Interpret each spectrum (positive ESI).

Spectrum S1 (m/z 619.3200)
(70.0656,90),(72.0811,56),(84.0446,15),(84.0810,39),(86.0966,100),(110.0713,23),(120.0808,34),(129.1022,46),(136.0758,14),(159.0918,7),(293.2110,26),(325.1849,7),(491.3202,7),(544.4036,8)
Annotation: Tentative formulas, best first: C30H48N2NaO10+ (score 0.17, explains 84%). By mass alone: 159.0918 C10H11N2+, 136.0758 C8H10NO+, 129.1022 C6H13N2O+, 120.0808 C8H10N+, 110.0713 C5H8N3+, 86.0966 C5H12N+, 84.0810 C5H10N+, 84.0446 C4H6NO+, 72.0811 C4H10N+, 70.0656 C4H8N+. RT = 240 s

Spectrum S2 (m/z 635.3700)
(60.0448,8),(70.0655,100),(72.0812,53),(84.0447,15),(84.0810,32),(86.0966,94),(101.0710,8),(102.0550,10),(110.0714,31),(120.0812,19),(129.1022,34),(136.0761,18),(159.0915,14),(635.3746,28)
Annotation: By mass alone: 159.0915 C10H11N2+, 136.0761 C8H10NO+, 129.1022 C6H13N2O+, 120.0812 C8H10N+, 110.0714 C5H8N3+, 102.0550 C4H8NO2+, 101.0710 C4H9N2O+, 86.0966 C5H12N+, 84.0810 C5H10N+, 84.0447 C4H6NO+, 72.0812 C4H10N+, 70.0655 C4H8N+, 60.0448 C2H6NO+. RT = 214 s

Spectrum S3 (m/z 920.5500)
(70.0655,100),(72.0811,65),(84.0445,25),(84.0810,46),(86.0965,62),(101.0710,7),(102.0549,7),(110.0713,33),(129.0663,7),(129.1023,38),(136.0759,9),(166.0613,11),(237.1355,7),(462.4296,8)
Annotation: By mass alone: 136.0759 C8H10NO+, 129.1023 C6H13N2O+, 129.0663 C5H9N2O2+, 110.0713 C5H8N3+, 102.0549 C4H8NO2+, 101.0710 C4H9N2O+, 86.0965 C5H12N+, 84.0810 C5H10N+, 84.0445 C4H6NO+, 72.0811 C4H10N+, 70.0655 C4H8N+. RT = 223 s

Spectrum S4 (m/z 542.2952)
(70.0655,72) C4H8N+,(72.0811,30) C4H10N+,(87.0556,9) C3H7N2O+,(129.1028,27) C6H13N2O+,(140.0691,17) C5H8N4O+•,(143.1182,60) C7H15N2O+,(169.0979,8) C8H13N2O2+,(169.1346,20) C9H17N2O+,(171.1130,50) C8H15N2O2+,(187.1080,100) C8H15N2O3+,(197.1290,9) C10H17N2O2+,(282.1433,16),(329.1899,7),(356.1952,9)
Annotation: Ion C23H40N7O8+, likely [M+H]+ of C23H39N7O8; structure open. Likely class: Polypeptides. RT = 34 s

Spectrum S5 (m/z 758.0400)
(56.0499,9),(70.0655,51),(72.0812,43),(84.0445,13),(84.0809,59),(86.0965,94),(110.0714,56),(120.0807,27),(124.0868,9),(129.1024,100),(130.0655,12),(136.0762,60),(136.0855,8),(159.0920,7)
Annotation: By mass alone: 159.0920 C10H11N2+, 136.0762 C8H10NO+, 130.0655 C9H8N+, 129.1024 C6H13N2O+, 124.0868 C6H10N3+, 120.0807 C8H10N+, 110.0714 C5H8N3+, 86.0965 C5H12N+, 84.0809 C5H10N+, 84.0445 C4H6NO+, 72.0812 C4H10N+, 70.0655 C4H8N+, 56.0499 C3H6N+. RT = 257 s

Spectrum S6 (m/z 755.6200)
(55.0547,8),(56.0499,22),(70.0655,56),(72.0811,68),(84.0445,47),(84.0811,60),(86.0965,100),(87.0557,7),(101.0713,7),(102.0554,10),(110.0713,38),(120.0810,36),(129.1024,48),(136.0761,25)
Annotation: By mass alone: 136.0761 C8H10NO+, 129.1024 C6H13N2O+, 120.0810 C8H10N+, 110.0713 C5H8N3+, 102.0554 C4H8NO2+, 101.0713 C4H9N2O+, 87.0557 C3H7N2O+, 86.0965 C5H12N+, 84.0811 C5H10N+, 84.0445 C4H6NO+, 72.0811 C4H10N+, 70.0655 C4H8N+, 56.0499 C3H6N+, 55.0547 C4H7+. RT = 287 s

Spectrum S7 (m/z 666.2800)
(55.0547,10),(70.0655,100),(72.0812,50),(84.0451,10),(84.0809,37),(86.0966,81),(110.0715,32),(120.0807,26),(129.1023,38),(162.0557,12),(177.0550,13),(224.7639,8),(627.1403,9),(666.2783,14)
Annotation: Tentative formulas, best first: C38H40N3O8+ (score 0.09, explains 86%). By mass alone: 129.1023 C6H13N2O+, 120.0807 C8H10N+, 110.0715 C5H8N3+, 86.0966 C5H12N+, 84.0809 C5H10N+, 84.0451 C4H6NO+, 72.0812 C4H10N+, 70.0655 C4H8N+, 55.0547 C4H7+. RT = 246 s

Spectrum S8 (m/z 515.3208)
(70.0655,59) C4H8N+,(72.0811,40) C4H10N+,(84.0446,16) C4H6NO+,(84.0809,18) C5H10N+,(86.0966,100) C5H12N+,(101.0712,7) C4H9N2O+,(110.0714,16) C5H8N3+,(120.0809,20) C8H10N+,(128.0820,8) C5H10N3O+,(129.1023,21) C6H13N2O+,(136.0758,7) C8H10NO+,(185.1649,9) C10H21N2O+,(239.1143,10) C10H15N4O3+,(240.0972,7) C10H14N3O4+
Annotation: Ion C23H43N6O7+, likely [M+H]+ of C23H42N6O7; structure open. This scan alone may not settle the call. RT = 190 s

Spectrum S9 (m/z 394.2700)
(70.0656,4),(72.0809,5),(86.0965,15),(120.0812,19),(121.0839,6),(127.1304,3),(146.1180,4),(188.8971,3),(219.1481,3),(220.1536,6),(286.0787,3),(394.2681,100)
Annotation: By mass alone: 146.1180 C7H16NO2+, 120.0812 C8H10N+, 86.0965 C5H12N+, 72.0809 C4H10N+, 70.0656 C4H8N+. RT = 225 s

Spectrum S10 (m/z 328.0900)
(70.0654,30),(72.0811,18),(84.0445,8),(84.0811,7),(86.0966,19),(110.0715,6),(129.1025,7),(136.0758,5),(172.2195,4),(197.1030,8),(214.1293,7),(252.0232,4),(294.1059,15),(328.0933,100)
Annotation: Tentative formulas, best first: C9H19N3O8P+ (score 0.19, explains 64%); C12H18N5O2S2+ (score 0.12, explains 70%). By mass alone: 136.0758 C8H10NO+, 129.1025 C6H13N2O+, 110.0715 C5H8N3+, 86.0966 C5H12N+, 84.0811 C5H10N+, 84.0445 C4H6NO+, 72.0811 C4H10N+, 70.0654 C4H8N+. RT = 46 s

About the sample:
Source: Mus musculus
MS platform: Q Exactive
Preparation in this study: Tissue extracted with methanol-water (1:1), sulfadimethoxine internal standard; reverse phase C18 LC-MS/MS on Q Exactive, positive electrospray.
Extract: methanol-water (1:1)
Method: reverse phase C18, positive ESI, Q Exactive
Material: stomach
Study: ABX 3D Mouse Plates 1-16
